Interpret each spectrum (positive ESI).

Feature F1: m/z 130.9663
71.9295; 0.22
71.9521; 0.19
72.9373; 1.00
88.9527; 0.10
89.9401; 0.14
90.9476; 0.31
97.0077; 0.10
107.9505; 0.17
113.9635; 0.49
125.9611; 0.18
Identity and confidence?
Reads as inorganic or metal-containing ion. Confidence 0.80. RT 159 s.

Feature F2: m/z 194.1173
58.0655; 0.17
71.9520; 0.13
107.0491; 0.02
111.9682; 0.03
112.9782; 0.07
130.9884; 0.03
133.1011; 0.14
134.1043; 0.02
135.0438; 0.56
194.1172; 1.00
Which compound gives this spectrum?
Ion C11H16NO2+, likely [M]+ of C11H16NO2; structure open. Confidence 0.79. RT 167 s.
Possible structures for C11H16NO2 [M]+ (probability): 0.48 (4-carboxyphenyl)methyl-trimethylazanium, C[N+](C)(C)Cc1ccc(C(=O)O)cc1; 0.03 (3-carboxyphenyl)methyl-trimethylazanium, C[N+](C)(C)Cc1cccc(C(=O)O)c1; 0.49 something else
Fragment ions: m/z 58.0655 C3H8N+ loss of C8H8O2; m/z 133.1011 C10H13+ loss of CH3NO2; m/z 135.0438 C8H7O2+ loss of C3H9N; m/z 194.1172 C11H16NO2+ (precursor)

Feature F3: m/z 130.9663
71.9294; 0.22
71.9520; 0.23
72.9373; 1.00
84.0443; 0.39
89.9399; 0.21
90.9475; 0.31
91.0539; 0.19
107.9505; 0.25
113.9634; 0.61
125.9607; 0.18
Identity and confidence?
Reads as inorganic or metal-containing ion. Confidence 0.80. RT 169 s.

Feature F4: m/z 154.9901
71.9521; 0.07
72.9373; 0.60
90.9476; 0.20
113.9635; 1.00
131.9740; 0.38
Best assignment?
Reads as inorganic or metal-containing ion. Confidence 0.80. RT 174 s.

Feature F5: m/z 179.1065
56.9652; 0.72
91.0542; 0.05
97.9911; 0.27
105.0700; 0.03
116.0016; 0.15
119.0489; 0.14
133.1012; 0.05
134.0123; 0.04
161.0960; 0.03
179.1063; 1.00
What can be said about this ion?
Ion formula C11H15O2+; adduct and structure open. A better scan would help confirm this. RT 176 s.

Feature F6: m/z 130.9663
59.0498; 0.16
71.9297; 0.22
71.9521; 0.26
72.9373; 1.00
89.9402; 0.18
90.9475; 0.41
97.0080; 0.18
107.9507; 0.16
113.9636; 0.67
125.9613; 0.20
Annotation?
Reads as inorganic or metal-containing ion. Confidence 0.80. RT 182 s.

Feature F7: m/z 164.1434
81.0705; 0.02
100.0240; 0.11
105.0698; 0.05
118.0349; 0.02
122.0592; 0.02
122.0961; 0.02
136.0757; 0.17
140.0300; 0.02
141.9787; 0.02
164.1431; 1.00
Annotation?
Ion formula C11H18N+; adduct and structure open. A better scan would help confirm this. RT 184 s.

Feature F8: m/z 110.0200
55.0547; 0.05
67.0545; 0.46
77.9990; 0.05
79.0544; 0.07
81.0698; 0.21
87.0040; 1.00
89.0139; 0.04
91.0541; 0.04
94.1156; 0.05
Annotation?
Reads as magnesium adduct ion (MgC2H4N3O+). A better scan would help confirm this. Confidence 0.90. RT 186 s.

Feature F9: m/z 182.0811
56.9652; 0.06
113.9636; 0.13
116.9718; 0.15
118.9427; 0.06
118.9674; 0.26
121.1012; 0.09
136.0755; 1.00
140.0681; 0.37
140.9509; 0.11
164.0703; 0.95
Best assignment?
Ion C9H12NO3+, likely [M+H]+ of C9H11NO3; structure open. Confidence 0.88. RT 187 s.
Possible structures for C9H11NO3 [M+H]+ (probability): 0.13 Tyrosine, NC(Cc1ccc(O)cc1)C(=O)O; 0.87 something else
Fragment ions: m/z 136.0755 C8H10NO+ loss of CH2O2; m/z 164.0703 C9H10NO2+ loss of H2O

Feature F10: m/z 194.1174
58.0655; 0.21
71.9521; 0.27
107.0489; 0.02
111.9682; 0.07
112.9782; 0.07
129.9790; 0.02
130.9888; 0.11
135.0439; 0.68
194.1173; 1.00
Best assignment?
Ion C11H16NO2+, likely [M]+ of C11H16NO2; structure open. Confidence 0.81. RT 188 s.
Possible structures for C11H16NO2 [M]+ (probability): 0.48 (4-carboxyphenyl)methyl-trimethylazanium, C[N+](C)(C)Cc1ccc(C(=O)O)cc1; 0.03 (3-carboxyphenyl)methyl-trimethylazanium, C[N+](C)(C)Cc1cccc(C(=O)O)c1; 0.49 something else
Fragment ions: m/z 58.0655 C3H8N+ loss of C8H8O2; m/z 135.0439 C8H7O2+ loss of C3H9N; m/z 194.1173 C11H16NO2+ (precursor)

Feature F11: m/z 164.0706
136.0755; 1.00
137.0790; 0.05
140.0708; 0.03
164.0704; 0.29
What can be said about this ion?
Ion formula C9H10NO2+; adduct and structure open. A better scan would help confirm this. Confidence 0.96. RT 188 s.
Fragment ions: m/z 136.0755 C8H10NO+ loss of CO; m/z 164.0704 C9H10NO2+ (precursor)

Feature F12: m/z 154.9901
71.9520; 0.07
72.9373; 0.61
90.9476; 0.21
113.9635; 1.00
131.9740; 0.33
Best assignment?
Reads as inorganic or metal-containing ion. Confidence 0.80. RT 189 s.

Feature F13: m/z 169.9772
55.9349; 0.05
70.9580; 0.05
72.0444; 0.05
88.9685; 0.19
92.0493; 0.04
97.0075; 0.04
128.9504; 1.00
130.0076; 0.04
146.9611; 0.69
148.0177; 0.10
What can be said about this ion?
Reads as inorganic or metal-containing ion. Confidence 0.80. RT 197 s.

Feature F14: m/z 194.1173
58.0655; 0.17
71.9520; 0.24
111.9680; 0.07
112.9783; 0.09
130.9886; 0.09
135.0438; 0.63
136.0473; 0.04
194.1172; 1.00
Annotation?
Ion C11H16NO2+, likely [M]+ of C11H16NO2; structure open. Confidence 0.81. RT 199 s.
Possible structures for C11H16NO2 [M]+ (probability): 0.48 (4-carboxyphenyl)methyl-trimethylazanium, C[N+](C)(C)Cc1ccc(C(=O)O)cc1; 0.03 (3-carboxyphenyl)methyl-trimethylazanium, C[N+](C)(C)Cc1cccc(C(=O)O)c1; 0.49 something else
Fragment ions: m/z 58.0655 C3H8N+ loss of C8H8O2; m/z 135.0438 C8H7O2+ loss of C3H9N; m/z 194.1172 C11H16NO2+ (precursor)

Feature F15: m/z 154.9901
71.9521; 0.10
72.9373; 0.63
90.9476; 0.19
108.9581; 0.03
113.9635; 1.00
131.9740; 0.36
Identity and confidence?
Reads as inorganic or metal-containing ion. Confidence 0.80. RT 214 s.

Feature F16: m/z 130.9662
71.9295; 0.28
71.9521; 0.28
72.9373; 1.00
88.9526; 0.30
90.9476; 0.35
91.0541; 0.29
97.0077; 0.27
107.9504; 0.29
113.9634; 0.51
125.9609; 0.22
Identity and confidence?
Reads as inorganic or metal-containing ion. Confidence 0.80. RT 215 s.

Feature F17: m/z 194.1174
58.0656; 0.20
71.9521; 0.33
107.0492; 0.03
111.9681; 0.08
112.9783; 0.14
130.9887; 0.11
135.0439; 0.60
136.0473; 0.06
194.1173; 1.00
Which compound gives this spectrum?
Ion C11H16NO2+, likely [M]+ of C11H16NO2; structure open. Confidence 0.81. RT 221 s.
Possible structures for C11H16NO2 [M]+ (probability): 0.48 (4-carboxyphenyl)methyl-trimethylazanium, C[N+](C)(C)Cc1ccc(C(=O)O)cc1; 0.03 (3-carboxyphenyl)methyl-trimethylazanium, C[N+](C)(C)Cc1cccc(C(=O)O)c1; 0.49 something else
Fragment ions: m/z 58.0656 C3H8N+ loss of C8H8O2; m/z 107.0492 C7H7O+ loss of C4H9NO; m/z 135.0439 C8H7O2+ loss of C3H9N; m/z 194.1173 C11H16NO2+ (precursor)

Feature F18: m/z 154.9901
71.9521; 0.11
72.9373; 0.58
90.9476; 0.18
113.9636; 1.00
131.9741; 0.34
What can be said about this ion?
Reads as inorganic or metal-containing ion. Confidence 0.80. RT 225 s.

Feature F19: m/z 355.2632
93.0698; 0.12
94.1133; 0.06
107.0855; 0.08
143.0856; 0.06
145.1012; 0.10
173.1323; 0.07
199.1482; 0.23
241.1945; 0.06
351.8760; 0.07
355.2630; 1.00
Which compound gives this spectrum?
Ion formula C24H35O2+; adduct and structure open. A better scan would help confirm this. Confidence 0.96. RT 229 s.
Possible structures (probability): 0.11 C#CCC(C)C1CCC2C3CC(=O)C4CC(=O)CCC4(C)C3CCC12C as [M+H]+; 0.07 CC(CCC(=O)O)C1CCC2C3CC(=O)C4CC(O)CCC4(C)C3CCC12C as [M+H-2H2O]+; 0.05 CC12CCC(O)CC1=CC(=O)C1C2CCC2(C)C(C3=CCCC3)CCC12 as [M+H]+; 0.03 CC(CCC=O)C1CCC2C3C=CC4=CC(=O)CCC4(C)C3CCC12C as [M+H]+; 0.74 something else
Fragment ions: m/z 93.0698 C7H9+; m/z 107.0855 C8H11+; m/z 143.0856 C11H11+; m/z 145.1012 C11H13+; m/z 173.1323 C13H17+ loss of C11H18O2; m/z 199.1482 C15H19+ loss of C9H16O2; m/z 241.1945 C18H25+ loss of C6H10O2; m/z 355.2630 C24H35O2+ (precursor)

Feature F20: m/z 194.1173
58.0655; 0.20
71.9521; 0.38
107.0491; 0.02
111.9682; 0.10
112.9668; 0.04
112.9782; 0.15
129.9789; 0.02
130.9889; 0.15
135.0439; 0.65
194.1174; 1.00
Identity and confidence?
Ion C11H16NO2+, likely [M]+ of C11H16NO2; structure open. Confidence 0.81. RT 231 s.
Possible structures for C11H16NO2 [M]+ (probability): 0.48 (4-carboxyphenyl)methyl-trimethylazanium, C[N+](C)(C)Cc1ccc(C(=O)O)cc1; 0.03 (3-carboxyphenyl)methyl-trimethylazanium, C[N+](C)(C)Cc1cccc(C(=O)O)c1; 0.49 something else
Fragment ions: m/z 58.0655 C3H8N+ loss of C8H8O2; m/z 135.0439 C8H7O2+ loss of C3H9N; m/z 194.1174 C11H16NO2+ (precursor)

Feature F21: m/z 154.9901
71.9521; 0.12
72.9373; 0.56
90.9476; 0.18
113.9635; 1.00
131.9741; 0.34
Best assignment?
Reads as inorganic or metal-containing ion. Confidence 0.80. RT 247 s.

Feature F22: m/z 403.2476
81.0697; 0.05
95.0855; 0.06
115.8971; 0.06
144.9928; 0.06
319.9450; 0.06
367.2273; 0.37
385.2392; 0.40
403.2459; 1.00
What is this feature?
Ion formula C24H35O5+; adduct and structure open. A better scan would help confirm this. RT 248 s.

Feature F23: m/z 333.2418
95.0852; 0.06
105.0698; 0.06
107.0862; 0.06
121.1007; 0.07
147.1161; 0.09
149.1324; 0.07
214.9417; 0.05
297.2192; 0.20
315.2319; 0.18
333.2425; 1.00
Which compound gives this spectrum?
Ion formula C21H33O3+; adduct and structure open. Likely class: Steroids and steroid derivatives. Confidence 1.00. RT 251 s.
Fragment ions: m/z 95.0852 C7H11+; m/z 105.0698 C8H9+; m/z 107.0862 C8H11+; m/z 121.1007 C9H13+; m/z 147.1161 C11H15+ loss of C10H18O3; m/z 149.1324 C11H17+ loss of C10H16O3; m/z 315.2319 C21H31O2+ loss of H2O; m/z 333.2425 C21H33O3+ (precursor)

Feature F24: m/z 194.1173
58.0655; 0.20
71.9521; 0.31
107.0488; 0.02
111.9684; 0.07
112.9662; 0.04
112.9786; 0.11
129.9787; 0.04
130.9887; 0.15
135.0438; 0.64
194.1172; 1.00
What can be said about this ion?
Ion C11H16NO2+, likely [M]+ of C11H16NO2; structure open. Confidence 0.81. RT 254 s.
Possible structures for C11H16NO2 [M]+ (probability): 0.48 (4-carboxyphenyl)methyl-trimethylazanium, C[N+](C)(C)Cc1ccc(C(=O)O)cc1; 0.03 (3-carboxyphenyl)methyl-trimethylazanium, C[N+](C)(C)Cc1cccc(C(=O)O)c1; 0.49 something else
Fragment ions: m/z 58.0655 C3H8N+ loss of C8H8O2; m/z 135.0438 C8H7O2+ loss of C3H9N; m/z 194.1172 C11H16NO2+ (precursor)

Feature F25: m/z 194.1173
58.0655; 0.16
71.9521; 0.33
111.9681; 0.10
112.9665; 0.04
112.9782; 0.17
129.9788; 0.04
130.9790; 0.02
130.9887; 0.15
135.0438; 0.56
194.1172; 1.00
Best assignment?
Ion C11H16NO2+, likely [M]+ of C11H16NO2; structure open. RT 265 s.

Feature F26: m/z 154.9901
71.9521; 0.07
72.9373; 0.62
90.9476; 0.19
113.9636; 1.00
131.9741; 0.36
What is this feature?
Reads as inorganic or metal-containing ion. Confidence 0.80. RT 270 s.

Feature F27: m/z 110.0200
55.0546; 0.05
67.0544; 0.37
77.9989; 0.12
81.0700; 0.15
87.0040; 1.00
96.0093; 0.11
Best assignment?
Reads as magnesium adduct ion (MgC2H4N3O+). A better scan would help confirm this. Confidence 0.90. RT 273 s.

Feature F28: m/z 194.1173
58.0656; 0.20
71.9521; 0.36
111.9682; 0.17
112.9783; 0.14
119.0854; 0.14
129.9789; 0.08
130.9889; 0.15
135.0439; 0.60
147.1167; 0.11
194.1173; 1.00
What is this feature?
Ion C11H16NO2+, likely [M]+ of C11H16NO2; structure open. RT 276 s.

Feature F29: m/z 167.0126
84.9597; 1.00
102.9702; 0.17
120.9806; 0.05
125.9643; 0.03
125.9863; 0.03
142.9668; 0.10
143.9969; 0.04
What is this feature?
Reads as inorganic or metal-containing ion. Confidence 0.80. RT 280 s.

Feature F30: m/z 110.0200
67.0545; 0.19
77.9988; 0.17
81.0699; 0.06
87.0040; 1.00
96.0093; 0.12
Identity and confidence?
Reads as magnesium adduct ion (MgC2H4N3O+). A better scan would help confirm this. Confidence 0.90. RT 283 s.

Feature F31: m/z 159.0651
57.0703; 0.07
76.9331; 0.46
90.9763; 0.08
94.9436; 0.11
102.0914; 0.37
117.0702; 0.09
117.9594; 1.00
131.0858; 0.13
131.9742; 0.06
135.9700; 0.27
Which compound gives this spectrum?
Reads as inorganic or metal-containing ion. A better scan would help confirm this. Confidence 0.78. RT 285 s.

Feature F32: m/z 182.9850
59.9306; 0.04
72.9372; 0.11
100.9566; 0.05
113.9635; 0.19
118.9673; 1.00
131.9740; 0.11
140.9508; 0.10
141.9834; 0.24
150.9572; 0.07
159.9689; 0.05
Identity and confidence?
Reads as inorganic or metal-containing ion. Confidence 0.80. RT 288 s.

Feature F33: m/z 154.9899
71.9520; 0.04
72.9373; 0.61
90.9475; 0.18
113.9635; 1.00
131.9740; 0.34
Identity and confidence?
Reads as inorganic or metal-containing ion. Confidence 0.80. RT 293 s.

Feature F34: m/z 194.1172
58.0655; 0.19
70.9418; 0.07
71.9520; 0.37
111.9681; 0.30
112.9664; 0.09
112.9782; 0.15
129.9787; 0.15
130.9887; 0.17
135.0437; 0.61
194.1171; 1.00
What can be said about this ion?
Ion C11H16NO2+, likely [M]+ of C11H16NO2; structure open. RT 298 s.

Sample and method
Sample origin: Rattus
MS platform: Q Exactive
Preparation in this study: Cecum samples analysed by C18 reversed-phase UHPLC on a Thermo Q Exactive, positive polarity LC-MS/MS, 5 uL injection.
Material: cecum
Method: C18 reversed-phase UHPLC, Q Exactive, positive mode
Study: SEED - Rat Cecum
MassIVE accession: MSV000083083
